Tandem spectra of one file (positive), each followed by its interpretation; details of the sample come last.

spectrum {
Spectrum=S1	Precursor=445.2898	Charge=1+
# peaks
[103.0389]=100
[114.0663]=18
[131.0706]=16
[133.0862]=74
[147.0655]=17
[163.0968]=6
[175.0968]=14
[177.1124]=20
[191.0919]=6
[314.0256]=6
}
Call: Low-mass fragments fit 133.0862 C6H13O3+, 131.0706 C6H11O3+, 114.0663 C4H8N3O+, 103.0389 C4H7O3+. Often a marker: 133.0862 (polyethylene glycol unit); isomers are possible. No formula scored well. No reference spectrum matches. Elutes at 2.3 min.

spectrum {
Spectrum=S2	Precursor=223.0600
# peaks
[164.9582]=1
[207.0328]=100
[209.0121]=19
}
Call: Reads as siloxane background ion. Estimated probability 0.95. Elutes at 7.4 min.

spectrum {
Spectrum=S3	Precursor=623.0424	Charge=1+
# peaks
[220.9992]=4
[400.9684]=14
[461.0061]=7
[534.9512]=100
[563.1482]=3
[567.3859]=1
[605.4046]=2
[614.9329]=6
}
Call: Ranked ion formulas (unconfirmed): C18H25O20P2+ (score 0.12, explains 73%); C23H21NaO17P+ (score 0.10, explains 73%). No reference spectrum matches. Elutes at 14.7 min.

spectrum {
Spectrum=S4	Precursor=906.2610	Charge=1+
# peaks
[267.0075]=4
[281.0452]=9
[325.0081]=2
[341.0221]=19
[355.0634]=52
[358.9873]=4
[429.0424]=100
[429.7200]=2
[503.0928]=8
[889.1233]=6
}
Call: Reads as siloxane background ion. A better scan would help confirm this. Estimated probability 0.93. Elutes at 24.0 min.

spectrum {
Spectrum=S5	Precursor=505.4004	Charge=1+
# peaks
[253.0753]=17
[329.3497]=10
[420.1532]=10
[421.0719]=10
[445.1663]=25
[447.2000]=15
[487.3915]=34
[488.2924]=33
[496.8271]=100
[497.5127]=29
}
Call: Tentative composition C30H53N2O4+. Elutes at 30.3 min.

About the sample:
Source: Homo sapiens
Instrument: LTQ Velos ETD
Material: cerebrospinal fluid
Method: lipidomics LC-MS/MS positive mode
Clinical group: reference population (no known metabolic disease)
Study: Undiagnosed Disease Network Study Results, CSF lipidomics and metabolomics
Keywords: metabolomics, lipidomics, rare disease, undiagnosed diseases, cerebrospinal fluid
